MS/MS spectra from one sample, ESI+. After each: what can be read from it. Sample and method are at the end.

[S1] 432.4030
83.086 (4)
85.102 (5)
95.084 (8) [C7H11+]
97.102 (6)
109.100 (10) [C8H13+]
111.117 (6)
123.116 (8) [C9H15+]
125.133 (3)
137.133 (5)
151.147 (4)
305.319 (9) [C22H41+ (C3H13NO4 lost)]
323.330 (52)
324.335 (9)
341.341 (7)
397.367 (100) [C25H49O3+ (H2O + NH3 lost)]
398.370 (18)
415.376 (31) [C25H51O4+ (NH3 lost)]
416.381 (5)
Result: A weak lead: MG 22:0, C25H50O4, [M+NH4]+. Eluted at 942 s.

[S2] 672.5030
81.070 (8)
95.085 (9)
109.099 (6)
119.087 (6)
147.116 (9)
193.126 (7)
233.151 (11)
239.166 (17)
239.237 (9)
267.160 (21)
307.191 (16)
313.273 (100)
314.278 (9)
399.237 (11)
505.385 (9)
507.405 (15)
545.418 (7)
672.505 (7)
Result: Fragments with one fitting formula: 95.085 C7H11+. Tentative formulas, best first: C37H70NO9+ (score 0.44, explains 69%). Eluted at 946 s.

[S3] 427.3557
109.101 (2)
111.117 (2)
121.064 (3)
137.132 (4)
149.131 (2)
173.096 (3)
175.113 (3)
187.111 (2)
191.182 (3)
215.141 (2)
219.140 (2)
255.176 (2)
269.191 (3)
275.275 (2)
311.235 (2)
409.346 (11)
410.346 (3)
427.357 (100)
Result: Fragments with one fitting formula: 137.132 C10H17+, 121.064 C8H9O+, 111.117 C8H15+. Eluted at 945 s.

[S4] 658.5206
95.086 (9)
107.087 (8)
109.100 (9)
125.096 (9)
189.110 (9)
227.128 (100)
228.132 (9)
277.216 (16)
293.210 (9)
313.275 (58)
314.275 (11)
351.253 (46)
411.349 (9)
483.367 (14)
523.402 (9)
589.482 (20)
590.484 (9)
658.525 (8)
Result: Fragments with one fitting formula: 125.096 C8H13O+, 109.100 C8H13+, 95.086 C7H11+. Eluted at 946 s.

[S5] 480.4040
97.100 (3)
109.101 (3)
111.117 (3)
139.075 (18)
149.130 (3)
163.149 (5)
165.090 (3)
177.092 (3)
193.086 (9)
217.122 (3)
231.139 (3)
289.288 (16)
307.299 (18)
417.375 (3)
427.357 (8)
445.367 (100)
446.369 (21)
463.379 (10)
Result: Ion formula probably C29H54NO4+. This ion alone may not settle the call. Eluted at 944 s.

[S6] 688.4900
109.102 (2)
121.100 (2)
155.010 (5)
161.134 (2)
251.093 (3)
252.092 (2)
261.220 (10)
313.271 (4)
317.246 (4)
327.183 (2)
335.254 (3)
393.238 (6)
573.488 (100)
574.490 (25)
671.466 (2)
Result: The ion is C37H71NO8P+. Eluted at 944 s.

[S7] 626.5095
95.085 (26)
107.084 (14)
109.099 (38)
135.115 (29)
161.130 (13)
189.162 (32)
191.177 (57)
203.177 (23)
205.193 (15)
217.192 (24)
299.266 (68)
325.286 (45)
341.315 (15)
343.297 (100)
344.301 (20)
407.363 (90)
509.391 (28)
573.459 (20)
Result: Fragments with one fitting formula: 107.084 C8H11+, 95.085 C7H11+. Eluted at 939 s.

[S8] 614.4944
81.069 (8) [C6H9+]
93.071 (8)
95.085 (9) [C7H11+]
109.102 (10)
149.133 (14)
211.206 (17)
243.210 (9) [C18H27+]
259.205 (8) [C18H27O+]
261.221 (36)
285.241 (100) [C17H33O3+]
286.246 (10)
335.258 (55) [C24H33N+•]
351.252 (14)
439.343 (34)
479.373 (52)
480.373 (9)
545.459 (23)
563.463 (7)
Result: Ion formula probably C35H68NO7+. This scan alone may not settle the call. Eluted at 948 s.

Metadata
Organism: Euphorbia lagascae
Mass spectrometer: maXis
Material: whole plant, pooled specimens
Extract: ethyl acetate then acetonitrile
Setting: botanical garden greenhouse
Method: LC-MS/MS reverse phase C18, ESI positive, qTOF maXis II
Data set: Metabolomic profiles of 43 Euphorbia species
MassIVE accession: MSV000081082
